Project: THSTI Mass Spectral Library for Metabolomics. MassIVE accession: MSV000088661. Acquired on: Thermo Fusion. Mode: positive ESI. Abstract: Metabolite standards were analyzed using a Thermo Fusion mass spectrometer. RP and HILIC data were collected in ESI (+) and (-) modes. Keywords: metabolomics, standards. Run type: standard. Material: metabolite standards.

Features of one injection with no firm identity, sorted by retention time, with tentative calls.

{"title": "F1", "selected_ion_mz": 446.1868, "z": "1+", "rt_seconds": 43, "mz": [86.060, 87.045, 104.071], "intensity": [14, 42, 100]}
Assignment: Candidate ion formulas, none certain: C16H32NO13+ (score 0.60, explains 87%); C29H24N3O2+ (score 0.38, explains 82%). By mass alone: 104.071 C4H10NO2+, 87.045 C4H7O2+, 86.060 C4H8NO+.

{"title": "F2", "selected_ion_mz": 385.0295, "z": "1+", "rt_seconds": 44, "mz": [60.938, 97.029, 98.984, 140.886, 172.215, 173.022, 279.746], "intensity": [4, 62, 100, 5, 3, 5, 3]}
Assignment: Candidate ion formulas, none certain: C13H15NaO10P+ (score 0.45, explains 72%); C8H19O13P2+ (score 0.28, explains 72%). By mass alone: 97.029 C5H5O2+.

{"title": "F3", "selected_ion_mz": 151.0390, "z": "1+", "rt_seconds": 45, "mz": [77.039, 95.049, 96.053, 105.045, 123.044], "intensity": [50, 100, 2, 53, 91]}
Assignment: Likely formula C8H6O3 ([M+H]+, ion C8H7O3+). Estimated probability 0.78.
Peaks:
  123.044 = C7H7O2+ (CO lost)
  95.049 = C6H7O+ (C2O2 lost)
  77.039 = C6H5+ (C2H2O3 lost)
